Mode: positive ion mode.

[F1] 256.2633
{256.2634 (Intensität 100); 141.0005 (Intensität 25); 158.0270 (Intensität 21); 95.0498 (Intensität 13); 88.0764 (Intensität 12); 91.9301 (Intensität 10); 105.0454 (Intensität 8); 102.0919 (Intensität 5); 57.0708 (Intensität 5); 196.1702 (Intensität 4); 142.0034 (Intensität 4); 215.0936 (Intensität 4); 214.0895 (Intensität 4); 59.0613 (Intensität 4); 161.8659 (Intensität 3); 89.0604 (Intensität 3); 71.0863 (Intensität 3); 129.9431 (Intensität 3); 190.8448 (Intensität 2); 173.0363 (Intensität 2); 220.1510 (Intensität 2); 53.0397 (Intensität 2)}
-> Ion formula probably C16H34NO+. Observed at 209 s.

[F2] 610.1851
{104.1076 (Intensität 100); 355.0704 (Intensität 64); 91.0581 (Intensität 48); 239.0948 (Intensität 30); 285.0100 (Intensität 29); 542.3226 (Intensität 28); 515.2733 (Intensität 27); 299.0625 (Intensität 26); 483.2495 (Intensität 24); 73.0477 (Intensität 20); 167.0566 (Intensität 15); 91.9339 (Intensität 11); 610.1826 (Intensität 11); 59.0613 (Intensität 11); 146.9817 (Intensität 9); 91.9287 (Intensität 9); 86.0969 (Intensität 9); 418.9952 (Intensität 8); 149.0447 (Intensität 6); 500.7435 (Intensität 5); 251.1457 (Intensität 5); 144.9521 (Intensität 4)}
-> Reads as siloxane background ion. This scan alone may not settle the call. Confidence 0.93. Observed at 207 s.

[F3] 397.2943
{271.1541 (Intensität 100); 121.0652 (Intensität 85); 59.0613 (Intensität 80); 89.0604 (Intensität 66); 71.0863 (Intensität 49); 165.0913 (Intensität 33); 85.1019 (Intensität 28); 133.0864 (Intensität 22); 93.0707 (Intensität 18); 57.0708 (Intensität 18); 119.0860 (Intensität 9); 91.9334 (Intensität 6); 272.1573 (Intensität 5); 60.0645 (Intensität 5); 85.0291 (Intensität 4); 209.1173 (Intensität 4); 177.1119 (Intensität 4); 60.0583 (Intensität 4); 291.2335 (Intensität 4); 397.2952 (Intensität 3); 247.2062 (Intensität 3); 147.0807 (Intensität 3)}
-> [M+H]+ of C23H40O5; a weak lead is nonoxynol 4, CCCCCCCCCc1ccc(OCCOCCOCCOCCO)cc1 or something close to it. Likely class: Phenol ethers. Confidence 0.51. Observed at 217 s.
Fragment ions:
- 397.2952: C23H41O5+ precursor
- 271.1541: C14H23O5+ (loss of C9H18)
- 209.1173: C12H17O3+ (loss of C11H24O2)
- 165.0913: C10H13O2+
- 121.0652: C8H9O+
- 119.0860: C9H11+
- 93.0707: C7H9+
- 85.1019: C6H13+
- 85.0291: C4H5O2+
- 71.0863: C5H11+
- 57.0708: C4H9+
Structure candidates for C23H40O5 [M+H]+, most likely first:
- CCCCCCC(C)(C)c1ccc(OCCOCCOCCOCCO)cc1 0.08
- nonoxynol 4, CCCCCCCCCc1ccc(OCCOCCOCCOCCO)cc1 0.07
- none of these 0.85

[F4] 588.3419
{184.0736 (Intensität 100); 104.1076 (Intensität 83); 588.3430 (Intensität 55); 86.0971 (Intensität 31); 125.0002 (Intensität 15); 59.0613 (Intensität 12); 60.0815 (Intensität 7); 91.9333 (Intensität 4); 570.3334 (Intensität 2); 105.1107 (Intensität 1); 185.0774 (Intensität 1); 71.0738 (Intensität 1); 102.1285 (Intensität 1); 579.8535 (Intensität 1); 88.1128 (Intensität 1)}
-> By mass alone: 104.1076 C5H14NO+, 86.0971 C5H12N+, 60.0815 C3H10N+, 59.0613 C2H7N2+. Commonly read as 104.1076 (choline), though other structures fit. Formula candidates: C35H46N3O5+ 0.14. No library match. Observed at 210 s.

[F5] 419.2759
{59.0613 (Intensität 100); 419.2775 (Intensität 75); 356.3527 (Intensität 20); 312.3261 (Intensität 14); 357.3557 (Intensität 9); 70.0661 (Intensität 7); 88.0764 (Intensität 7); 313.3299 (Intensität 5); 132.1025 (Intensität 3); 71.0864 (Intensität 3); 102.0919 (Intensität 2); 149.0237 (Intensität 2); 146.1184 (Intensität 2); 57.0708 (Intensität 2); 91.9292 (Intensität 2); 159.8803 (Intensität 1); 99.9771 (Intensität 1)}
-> Composition C23H40NaO5+; not identified further. Another ion of the same compound would help confirm this. Observed at 220 s.

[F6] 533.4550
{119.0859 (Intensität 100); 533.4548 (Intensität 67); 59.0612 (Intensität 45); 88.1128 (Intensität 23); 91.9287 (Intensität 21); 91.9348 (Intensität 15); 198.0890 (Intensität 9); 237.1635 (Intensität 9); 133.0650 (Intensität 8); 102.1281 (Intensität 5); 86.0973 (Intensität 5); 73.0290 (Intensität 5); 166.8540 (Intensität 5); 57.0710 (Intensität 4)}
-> Composition C32H62NaO4+; not identified further. Another ion of the same compound would help confirm this. Observed at 208 s.

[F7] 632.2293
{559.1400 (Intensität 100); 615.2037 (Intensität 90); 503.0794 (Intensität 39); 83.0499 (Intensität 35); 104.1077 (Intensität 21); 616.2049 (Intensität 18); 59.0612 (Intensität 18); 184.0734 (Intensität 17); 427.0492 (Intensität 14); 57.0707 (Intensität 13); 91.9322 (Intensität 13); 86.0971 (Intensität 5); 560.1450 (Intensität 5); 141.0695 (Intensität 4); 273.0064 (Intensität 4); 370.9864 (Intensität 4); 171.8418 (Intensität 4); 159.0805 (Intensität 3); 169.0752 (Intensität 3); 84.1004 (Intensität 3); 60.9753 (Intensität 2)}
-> Mass differences fit NH3 to 615.2037. By mass alone: 104.1077 C5H14NO+, 86.0971 C5H12N+, 59.0612 C2H7N2+, 57.0707 C4H9+. Commonly read as 104.1077 (choline), though other structures fit. Formula candidates: C26H38N3O15+ 0.42; C38H34NO8+ 0.09. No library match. Observed at 210 s.

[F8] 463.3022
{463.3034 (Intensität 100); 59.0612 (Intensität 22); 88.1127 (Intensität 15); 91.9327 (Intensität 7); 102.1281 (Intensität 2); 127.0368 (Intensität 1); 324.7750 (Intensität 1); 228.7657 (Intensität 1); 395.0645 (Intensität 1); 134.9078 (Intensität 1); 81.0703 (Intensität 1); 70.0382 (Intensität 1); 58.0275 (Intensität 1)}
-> Composition C25H44NaO6+; not identified further. Another ion of the same compound would help confirm this. Observed at 210 s.

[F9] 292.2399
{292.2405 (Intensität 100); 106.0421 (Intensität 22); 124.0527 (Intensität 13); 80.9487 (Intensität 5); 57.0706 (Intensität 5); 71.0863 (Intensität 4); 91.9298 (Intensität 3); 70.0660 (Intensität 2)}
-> Ion formula probably C16H35ClNO+. Confidence 0.65. Observed at 212 s.
Fragment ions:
- 292.2405: C16H35ClNO+ precursor
- 124.0527: C4H11ClNO+ (loss of C12H24)
- 106.0421: C4H9ClN+ (loss of C12H26O)
- 71.0863: C5H11+
- 70.0660: C4H8N+
- 57.0706: C4H9+
Structure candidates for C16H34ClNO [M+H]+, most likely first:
- CCCCCCCCCCCCN(CCO)CCCl (in silico) 0.17
- none of these 0.83

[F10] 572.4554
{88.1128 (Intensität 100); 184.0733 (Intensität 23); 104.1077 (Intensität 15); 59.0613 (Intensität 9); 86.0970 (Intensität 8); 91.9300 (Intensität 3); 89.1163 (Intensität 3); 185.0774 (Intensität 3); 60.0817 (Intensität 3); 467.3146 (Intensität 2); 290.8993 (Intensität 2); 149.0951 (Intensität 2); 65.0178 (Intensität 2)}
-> By mass alone: 104.1077 C5H14NO+, 88.1128 C5H14N+, 86.0970 C5H12N+, 59.0613 C2H7N2+. No formula scored well. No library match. Observed at 207 s.

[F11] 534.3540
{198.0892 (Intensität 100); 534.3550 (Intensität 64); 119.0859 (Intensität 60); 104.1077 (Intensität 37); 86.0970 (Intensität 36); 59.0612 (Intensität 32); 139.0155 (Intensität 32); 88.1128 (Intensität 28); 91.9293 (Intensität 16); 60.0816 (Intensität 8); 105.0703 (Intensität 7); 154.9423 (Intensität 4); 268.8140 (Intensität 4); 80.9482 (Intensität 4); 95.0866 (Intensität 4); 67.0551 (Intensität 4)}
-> Ion formula probably C27H53NO7P+. Likely class: Glycerophospholipids. Confidence 0.61. Observed at 213 s.
Fragment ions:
- 534.3550: C27H53NO7P+ precursor
- 198.0892: C6H17NO4P+
- 139.0155: C3H8O4P+
- 119.0859: C9H11+
- 105.0703: C8H9+
- 104.1077: C5H14NO+
- 88.1128: C5H14N+
- 86.0970: C5H12N+
- 60.0816: C3H10N+
Structure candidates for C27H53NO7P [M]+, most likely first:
- CCCCCC=CCC=CCCCCCCCC(=O)OCC(O)COP(=O)(OC)OCC[N+](C)(C)C (in silico) 0.10
- CCCCCC=CCC=CCCCCCCCC(=O)OC(CO)COP(=O)(OC)OCC[N+](C)(C)C (in silico) 0.03
- none of these 0.87

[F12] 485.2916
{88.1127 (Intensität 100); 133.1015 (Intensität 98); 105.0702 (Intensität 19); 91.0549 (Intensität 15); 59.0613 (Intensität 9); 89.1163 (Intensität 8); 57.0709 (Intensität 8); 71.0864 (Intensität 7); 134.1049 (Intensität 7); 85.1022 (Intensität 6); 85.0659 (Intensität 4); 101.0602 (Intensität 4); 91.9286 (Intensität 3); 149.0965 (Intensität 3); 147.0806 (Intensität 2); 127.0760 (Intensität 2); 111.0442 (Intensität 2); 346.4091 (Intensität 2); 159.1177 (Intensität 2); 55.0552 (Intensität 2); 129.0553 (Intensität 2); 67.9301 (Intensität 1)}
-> Ion formula probably C29H41O6+. Another ion of the same compound would help confirm this. Confidence 0.86. Observed at 219 s.
Fragment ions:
- 133.1015: C10H13+
- 105.0702: C8H9+
- 91.0549: C7H7+
- 85.1022: C6H13+
- 71.0864: C5H11+
- 57.0709: C4H9+

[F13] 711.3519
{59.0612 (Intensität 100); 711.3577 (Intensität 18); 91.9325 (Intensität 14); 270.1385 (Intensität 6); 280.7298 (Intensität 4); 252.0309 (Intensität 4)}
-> Ion formula probably C35H57N2O9P2+. Another ion of the same compound would help confirm this. Confidence 0.54. Observed at 216 s.
Fragment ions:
- 711.3577: C35H57N2O9P2+ precursor
- 270.1385: C10H26NO3P2+
- 59.0612: C2H7N2+

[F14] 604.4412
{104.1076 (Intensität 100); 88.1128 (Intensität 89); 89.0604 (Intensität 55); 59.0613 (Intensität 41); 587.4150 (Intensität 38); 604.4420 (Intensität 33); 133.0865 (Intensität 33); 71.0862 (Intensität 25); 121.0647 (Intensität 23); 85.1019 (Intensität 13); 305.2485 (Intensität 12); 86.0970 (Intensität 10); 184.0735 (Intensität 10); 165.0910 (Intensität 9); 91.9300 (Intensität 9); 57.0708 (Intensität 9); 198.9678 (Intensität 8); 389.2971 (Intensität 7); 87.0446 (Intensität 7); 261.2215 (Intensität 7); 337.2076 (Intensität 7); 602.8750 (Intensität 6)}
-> Ion formula probably C32H62NO9+. Confidence 0.90. Observed at 213 s.
Fragment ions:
- 604.4420: C32H62NO9+ precursor
- 587.4150: C32H59O9+ (loss of NH3)
- 305.2485: C20H33O2+
- 261.2215: C18H29O+
- 165.0910: C10H13O2+
- 121.0647: C8H9O+
- 87.0446: C4H7O2+
- 85.1019: C6H13+
- 71.0862: C5H11+
- 57.0708: C4H9+

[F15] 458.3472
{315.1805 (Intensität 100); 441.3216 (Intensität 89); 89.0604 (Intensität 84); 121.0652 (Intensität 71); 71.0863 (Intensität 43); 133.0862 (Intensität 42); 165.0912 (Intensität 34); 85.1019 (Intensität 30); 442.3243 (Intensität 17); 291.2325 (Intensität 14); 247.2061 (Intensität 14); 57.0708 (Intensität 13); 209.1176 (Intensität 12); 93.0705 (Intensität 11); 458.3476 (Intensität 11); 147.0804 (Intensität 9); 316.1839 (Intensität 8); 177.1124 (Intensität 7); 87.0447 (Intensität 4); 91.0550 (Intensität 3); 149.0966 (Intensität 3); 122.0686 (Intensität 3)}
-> [M+NH4]+ of C25H44O6; a weak lead is CCCCCCCCCc1ccc(OCCOCCOCCOCCOCCO)cc1 or something close to it. Likely class: Benzene and substituted derivatives. Confidence 0.51. Observed at 211 s.
Fragment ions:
- 458.3476: C25H48NO6+ precursor
- 441.3216: C25H45O6+ (loss of NH3)
- 315.1805: C16H27O6+ (loss of C9H21N)
- 247.2061: C17H27O+
- 209.1176: C12H17O3+
- 165.0912: C10H13O2+
- 147.0804: C10H11O+
- 121.0652: C8H9O+
- 93.0705: C7H9+
- 85.1019: C6H13+
- 71.0863: C5H11+
- 57.0708: C4H9+
Structure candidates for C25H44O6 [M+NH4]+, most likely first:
- CCCCCCC(C)(C)c1ccc(OCCOCCOCCOCCOCCO)cc1 0.28
- CCCCCCCCCc1ccc(OCCOCCOCCOCCOCCO)cc1 0.14
- none of these 0.58

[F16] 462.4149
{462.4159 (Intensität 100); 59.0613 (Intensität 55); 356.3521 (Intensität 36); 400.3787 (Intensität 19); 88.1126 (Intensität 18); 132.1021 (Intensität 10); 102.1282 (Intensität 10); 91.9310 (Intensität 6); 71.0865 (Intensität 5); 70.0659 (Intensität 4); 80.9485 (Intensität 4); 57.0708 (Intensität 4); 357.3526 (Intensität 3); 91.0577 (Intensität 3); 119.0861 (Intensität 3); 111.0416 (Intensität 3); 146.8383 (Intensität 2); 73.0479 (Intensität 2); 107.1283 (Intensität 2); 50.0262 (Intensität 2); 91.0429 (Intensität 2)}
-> Ion formula probably C26H56NO5+. Confidence 0.57. Observed at 218 s.
Fragment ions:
- 462.4159: C26H56NO5+ precursor
- 400.3787: C24H50NO3+ (loss of C2H6O2)
- 356.3521: C22H46NO2+ (loss of C4H10O3)
- 132.1021: C6H14NO2+
- 119.0861: C9H11+
- 102.1282: C6H16N+
- 88.1126: C5H14N+
- 71.0865: C5H11+
- 70.0659: C4H8N+
- 57.0708: C4H9+
Structure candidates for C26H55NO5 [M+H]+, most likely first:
- CCCCCCCCCCCCCCCCN(CCOCCO)CCOCCOCCO (in silico) 0.22
- none of these 0.78

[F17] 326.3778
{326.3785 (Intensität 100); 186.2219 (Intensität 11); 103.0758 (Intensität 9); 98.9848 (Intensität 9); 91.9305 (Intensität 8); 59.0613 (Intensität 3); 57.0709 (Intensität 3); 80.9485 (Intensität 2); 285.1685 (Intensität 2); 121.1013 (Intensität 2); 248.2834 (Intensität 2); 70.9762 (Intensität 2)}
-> Likely Didecyl-dimethylammonium, CCCCCCCCCC[N+](C)(C)CCCCCCCCCC or a close isomer (C22H48N, [M]+). Observed at 219 s.

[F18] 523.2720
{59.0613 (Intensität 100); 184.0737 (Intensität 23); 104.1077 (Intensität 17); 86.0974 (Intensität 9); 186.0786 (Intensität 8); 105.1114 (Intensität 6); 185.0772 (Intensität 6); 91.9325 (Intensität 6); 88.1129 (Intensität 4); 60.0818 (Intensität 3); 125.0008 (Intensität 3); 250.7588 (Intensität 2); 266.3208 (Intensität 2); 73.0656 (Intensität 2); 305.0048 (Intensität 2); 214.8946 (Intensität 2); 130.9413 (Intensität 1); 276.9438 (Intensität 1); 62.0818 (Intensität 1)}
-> By mass alone: 104.1077 C5H14NO+, 86.0974 C5H12N+, 59.0613 C2H7N2+. Commonly read as 104.1077 (choline), though other structures fit. No formula scored well. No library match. Observed at 219 s.

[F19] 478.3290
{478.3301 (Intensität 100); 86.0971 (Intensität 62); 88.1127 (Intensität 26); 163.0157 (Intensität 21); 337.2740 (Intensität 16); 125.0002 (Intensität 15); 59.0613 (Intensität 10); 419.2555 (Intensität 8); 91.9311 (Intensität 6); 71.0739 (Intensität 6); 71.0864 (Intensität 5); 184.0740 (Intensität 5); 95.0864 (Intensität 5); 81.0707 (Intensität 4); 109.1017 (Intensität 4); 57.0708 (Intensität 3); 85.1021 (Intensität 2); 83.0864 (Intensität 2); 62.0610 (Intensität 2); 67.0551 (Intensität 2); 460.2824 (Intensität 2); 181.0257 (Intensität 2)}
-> Likely the lipid LPC 16:0 (C24H50NO7P, [M+H-H2O]+). Confidence 0.78. Observed at 219 s.
Fragment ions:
- 478.3301: C24H49NO6P+ precursor
- 419.2555: C21H40O6P+ (loss of C3H9N)
- 337.2740: C21H37O3+ (loss of C3H12NO3P)
- 184.0740: C5H15NO4P+
- 163.0157: C5H8O4P+
- 125.0002: C2H6O4P+
- 109.1017: C8H13+
- 95.0864: C7H11+
- 88.1127: C5H14N+
- 86.0971: C5H12N+
- 81.0707: C6H9+
- 71.0864: C5H11+
- 57.0708: C4H9+

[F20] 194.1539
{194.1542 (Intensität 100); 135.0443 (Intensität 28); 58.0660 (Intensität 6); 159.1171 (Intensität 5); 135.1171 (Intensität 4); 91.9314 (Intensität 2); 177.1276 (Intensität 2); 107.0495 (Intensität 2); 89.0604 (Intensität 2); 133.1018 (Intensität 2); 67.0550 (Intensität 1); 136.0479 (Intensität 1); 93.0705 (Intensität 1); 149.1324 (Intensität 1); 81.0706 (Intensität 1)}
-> Likely formula C12H19NO ([M+H]+, ion C12H20NO+). Observed at 210 s.

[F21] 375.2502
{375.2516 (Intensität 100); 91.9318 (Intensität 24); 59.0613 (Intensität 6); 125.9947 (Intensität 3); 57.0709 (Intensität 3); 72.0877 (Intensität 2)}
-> Composition C21H36NaO4+; not identified further. Another ion of the same compound would help confirm this. Observed at 221 s.

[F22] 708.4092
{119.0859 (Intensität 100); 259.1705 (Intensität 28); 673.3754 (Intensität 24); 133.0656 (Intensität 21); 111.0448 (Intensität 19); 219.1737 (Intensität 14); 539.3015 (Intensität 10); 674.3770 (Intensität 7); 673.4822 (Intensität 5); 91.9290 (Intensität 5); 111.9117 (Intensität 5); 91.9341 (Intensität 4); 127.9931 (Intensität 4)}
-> Mass differences fit H2O + NH3 to 673.3754. Formula candidates: C41H58NO9+ 0.12. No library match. Observed at 217 s.

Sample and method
Source: Homo sapiens
Acquired on: Q-Exactive
Preparation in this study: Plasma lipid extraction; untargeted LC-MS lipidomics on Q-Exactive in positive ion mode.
Material: plasma
Method: positive mode LC-MS, Q-Exactive
Clinical group: early-stage lung cancer
Data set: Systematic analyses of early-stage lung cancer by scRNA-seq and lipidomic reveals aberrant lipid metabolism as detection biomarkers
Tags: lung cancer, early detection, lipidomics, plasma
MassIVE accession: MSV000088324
